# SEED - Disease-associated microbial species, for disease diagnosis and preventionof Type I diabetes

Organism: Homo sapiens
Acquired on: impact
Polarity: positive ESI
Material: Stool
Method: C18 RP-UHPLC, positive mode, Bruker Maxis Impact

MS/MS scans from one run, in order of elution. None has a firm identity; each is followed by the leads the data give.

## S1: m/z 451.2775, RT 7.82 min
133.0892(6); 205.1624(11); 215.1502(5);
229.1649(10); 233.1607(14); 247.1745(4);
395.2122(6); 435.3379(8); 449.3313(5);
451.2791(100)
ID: Mass differences fit C4H8 to 395.2122. No formula scored well. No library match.

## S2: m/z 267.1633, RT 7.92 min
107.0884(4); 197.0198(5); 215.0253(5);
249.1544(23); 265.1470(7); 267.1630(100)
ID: Ranked ion formulas (unconfirmed): C12H27O4S+, score 0.15. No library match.

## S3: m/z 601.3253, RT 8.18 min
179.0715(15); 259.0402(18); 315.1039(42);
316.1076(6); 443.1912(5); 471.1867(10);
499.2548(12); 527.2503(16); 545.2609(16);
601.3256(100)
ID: Mass differences fit C4H8 to 545.2609. Ranked ion formulas (unconfirmed): C30H49O12+, score 0.10. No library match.

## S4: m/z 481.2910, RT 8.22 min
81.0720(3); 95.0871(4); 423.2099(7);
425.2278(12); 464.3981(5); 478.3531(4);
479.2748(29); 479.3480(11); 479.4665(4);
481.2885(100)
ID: Best ion formula, uncertain: C32H37N2O2+. This scan alone may not settle the call.

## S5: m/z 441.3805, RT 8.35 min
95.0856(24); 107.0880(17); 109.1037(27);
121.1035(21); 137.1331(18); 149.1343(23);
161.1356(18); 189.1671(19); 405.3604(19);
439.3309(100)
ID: Mass differences fit 2 H2O to 405.3604. Low-mass fragments fit 137.1331 C10H17+. No formula scored well. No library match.

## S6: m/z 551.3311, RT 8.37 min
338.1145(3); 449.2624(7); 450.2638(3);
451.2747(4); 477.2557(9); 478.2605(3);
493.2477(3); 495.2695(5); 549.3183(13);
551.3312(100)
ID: Mass differences fit C4H8 to 495.2695. No formula scored well. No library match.

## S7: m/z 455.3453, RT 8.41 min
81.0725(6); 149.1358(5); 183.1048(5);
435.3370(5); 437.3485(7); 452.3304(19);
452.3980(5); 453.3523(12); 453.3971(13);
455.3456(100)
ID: Mass differences fit HF to 435.3370. No formula scored well. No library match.

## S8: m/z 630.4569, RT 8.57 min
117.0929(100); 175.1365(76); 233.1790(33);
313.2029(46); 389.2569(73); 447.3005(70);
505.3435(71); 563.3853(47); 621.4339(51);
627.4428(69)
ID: No formula scored well. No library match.
